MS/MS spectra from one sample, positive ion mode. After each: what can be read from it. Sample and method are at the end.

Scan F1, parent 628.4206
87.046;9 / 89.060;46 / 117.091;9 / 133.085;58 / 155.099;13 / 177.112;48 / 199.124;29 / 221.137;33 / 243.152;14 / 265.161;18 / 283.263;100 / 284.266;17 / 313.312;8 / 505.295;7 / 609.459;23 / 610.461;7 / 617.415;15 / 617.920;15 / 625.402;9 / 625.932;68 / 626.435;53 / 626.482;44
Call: By mass alone: 117.091 C6H13O2+, 89.060 C4H9O2+. Formula: undetermined. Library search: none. tR 444 s.

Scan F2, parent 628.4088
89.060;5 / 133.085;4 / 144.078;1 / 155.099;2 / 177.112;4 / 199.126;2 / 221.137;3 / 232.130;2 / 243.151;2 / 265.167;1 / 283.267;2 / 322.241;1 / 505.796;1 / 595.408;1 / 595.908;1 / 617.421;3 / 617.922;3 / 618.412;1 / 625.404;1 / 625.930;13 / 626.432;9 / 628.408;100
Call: Ion formula probably C30H62NO10S+. A better scan would help confirm this. tR 446 s.

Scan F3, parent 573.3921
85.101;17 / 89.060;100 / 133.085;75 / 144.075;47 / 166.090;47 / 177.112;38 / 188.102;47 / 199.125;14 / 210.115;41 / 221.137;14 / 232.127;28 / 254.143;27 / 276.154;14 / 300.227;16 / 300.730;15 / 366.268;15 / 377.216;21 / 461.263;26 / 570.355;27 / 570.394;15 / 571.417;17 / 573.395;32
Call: By mass alone: 89.060 C4H9O2+, 85.101 C6H13+. Formula: undetermined. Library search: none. tR 447 s.

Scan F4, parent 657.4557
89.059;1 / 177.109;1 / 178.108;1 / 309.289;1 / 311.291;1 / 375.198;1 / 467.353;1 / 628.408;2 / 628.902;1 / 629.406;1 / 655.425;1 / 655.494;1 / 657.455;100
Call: The ion is C34H66NaO10+. A better scan would help confirm this. tR 448 s.

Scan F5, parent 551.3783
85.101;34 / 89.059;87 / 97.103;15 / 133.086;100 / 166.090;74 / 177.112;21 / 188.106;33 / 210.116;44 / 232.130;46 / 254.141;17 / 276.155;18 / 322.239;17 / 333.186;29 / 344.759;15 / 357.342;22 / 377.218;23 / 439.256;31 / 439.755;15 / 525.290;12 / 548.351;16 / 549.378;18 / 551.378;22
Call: By mass alone: 133.086 C6H13O3+, 89.059 C4H9O2+, 85.101 C6H13+. Formula: undetermined. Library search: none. tR 448 s.

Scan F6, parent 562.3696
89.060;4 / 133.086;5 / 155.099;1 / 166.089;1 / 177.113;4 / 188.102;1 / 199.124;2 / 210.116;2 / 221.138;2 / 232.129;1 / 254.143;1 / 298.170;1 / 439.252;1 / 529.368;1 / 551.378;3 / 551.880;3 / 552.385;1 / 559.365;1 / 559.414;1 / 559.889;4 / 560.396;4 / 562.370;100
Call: By mass alone: 133.086 C6H13O3+, 89.060 C4H9O2+. Formula: undetermined. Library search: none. tR 449 s.

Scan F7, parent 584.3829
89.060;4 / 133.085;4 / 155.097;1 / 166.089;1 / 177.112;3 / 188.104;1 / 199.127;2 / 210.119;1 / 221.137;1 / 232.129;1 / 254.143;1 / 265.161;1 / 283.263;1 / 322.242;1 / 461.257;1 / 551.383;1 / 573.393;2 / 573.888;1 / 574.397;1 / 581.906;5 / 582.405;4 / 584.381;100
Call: By mass alone: 89.060 C4H9O2+. Formula: undetermined. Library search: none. tR 449 s.

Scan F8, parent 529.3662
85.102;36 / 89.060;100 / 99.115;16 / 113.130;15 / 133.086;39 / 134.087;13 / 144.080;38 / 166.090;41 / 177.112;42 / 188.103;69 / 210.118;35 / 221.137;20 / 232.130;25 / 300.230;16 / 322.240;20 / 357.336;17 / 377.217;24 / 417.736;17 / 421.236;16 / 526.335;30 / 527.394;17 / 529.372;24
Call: By mass alone: 144.080 C10H10N+, 133.086 C6H13O3+. Formula: undetermined. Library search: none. tR 449 s.

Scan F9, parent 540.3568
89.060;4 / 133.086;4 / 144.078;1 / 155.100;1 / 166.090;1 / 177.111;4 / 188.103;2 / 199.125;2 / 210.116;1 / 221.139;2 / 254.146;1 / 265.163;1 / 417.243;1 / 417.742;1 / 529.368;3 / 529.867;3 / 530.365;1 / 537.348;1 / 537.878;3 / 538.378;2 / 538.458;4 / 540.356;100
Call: By mass alone: 133.086 C6H13O3+, 89.060 C4H9O2+. Formula: undetermined. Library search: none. tR 450 s.

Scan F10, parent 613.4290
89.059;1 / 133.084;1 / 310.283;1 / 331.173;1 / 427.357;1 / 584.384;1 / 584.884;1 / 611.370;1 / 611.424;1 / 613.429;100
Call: The ion is C32H62NaO9+. A better scan would help confirm this. tR 450 s.

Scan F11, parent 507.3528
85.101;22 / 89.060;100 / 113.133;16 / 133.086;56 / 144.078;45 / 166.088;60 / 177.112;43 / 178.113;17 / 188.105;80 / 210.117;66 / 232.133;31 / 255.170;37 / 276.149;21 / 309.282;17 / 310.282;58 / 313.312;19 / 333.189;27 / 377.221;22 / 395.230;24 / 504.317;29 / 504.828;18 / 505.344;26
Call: By mass alone: 133.086 C6H13O3+, 89.060 C4H9O2+, 85.101 C6H13+. Formula: undetermined. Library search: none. tR 451 s.

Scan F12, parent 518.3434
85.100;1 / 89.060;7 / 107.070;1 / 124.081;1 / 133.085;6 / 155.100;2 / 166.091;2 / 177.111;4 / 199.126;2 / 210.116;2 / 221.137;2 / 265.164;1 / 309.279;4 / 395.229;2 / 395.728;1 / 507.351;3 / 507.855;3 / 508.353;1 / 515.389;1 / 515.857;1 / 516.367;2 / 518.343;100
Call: By mass alone: 107.070 C4H11O3+, 89.060 C4H9O2+. Formula: undetermined. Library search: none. tR 451 s.

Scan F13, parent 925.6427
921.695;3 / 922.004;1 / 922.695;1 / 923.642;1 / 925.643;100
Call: Ion formula probably C46H94NaO16+. This ion alone may not settle the call. tR 452 s.

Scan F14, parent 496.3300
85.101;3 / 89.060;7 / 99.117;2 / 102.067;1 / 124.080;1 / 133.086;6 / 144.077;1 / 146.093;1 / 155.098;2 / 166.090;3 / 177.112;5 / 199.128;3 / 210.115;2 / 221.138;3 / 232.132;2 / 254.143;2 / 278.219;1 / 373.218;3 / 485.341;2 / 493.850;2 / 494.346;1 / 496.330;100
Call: By mass alone: 133.086 C6H13O3+, 99.117 C7H15+, 89.060 C4H9O2+, 85.101 C6H13+. Formula: undetermined. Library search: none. tR 452 s.

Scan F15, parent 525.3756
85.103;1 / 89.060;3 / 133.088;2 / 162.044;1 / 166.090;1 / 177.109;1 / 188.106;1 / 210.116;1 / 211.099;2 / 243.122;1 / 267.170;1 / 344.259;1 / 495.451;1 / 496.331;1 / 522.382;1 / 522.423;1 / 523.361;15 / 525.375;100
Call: Ion formula probably C28H54NaO7+. A better scan would help confirm this. tR 452 s.

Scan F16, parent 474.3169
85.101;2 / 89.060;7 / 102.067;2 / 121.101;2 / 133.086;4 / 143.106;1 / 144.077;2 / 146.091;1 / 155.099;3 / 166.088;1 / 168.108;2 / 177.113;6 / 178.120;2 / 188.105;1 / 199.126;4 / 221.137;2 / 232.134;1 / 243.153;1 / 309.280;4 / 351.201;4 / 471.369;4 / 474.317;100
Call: By mass alone: 133.086 C6H13O3+, 121.101 C9H13+, 89.060 C4H9O2+, 85.101 C6H13+. Formula: undetermined. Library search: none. tR 453 s.

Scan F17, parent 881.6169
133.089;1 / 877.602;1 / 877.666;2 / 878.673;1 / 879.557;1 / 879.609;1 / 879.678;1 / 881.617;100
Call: Ion formula probably C44H90NaO15+. This ion alone may not settle the call. tR 455 s.

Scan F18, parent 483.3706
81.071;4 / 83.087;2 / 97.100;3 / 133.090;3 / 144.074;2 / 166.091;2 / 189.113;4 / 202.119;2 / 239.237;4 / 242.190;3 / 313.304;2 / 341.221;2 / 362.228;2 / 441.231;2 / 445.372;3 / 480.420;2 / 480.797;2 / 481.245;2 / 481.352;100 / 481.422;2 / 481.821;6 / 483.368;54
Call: Ion formula probably C28H51O6+. A better scan would help confirm this. tR 456 s.

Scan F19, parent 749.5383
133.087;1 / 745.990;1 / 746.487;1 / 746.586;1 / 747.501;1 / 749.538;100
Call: Ion formula probably C38H78NaO12+. This ion alone may not settle the call. tR 457 s.

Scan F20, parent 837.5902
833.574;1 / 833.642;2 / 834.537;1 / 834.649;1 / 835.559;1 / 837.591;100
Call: Ion formula probably C42H86NaO14+. This ion alone may not settle the call. tR 457 s.

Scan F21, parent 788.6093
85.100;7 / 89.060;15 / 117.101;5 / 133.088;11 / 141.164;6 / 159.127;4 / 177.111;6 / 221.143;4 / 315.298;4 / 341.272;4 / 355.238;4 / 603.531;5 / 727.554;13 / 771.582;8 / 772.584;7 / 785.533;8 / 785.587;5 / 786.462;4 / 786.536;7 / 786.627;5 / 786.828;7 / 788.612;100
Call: Ion formula probably C40H86NO13+. tR 457 s.

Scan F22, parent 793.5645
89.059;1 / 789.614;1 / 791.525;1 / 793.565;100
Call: Ion formula probably C40H82NaO13+. This ion alone may not settle the call. tR 457 s.
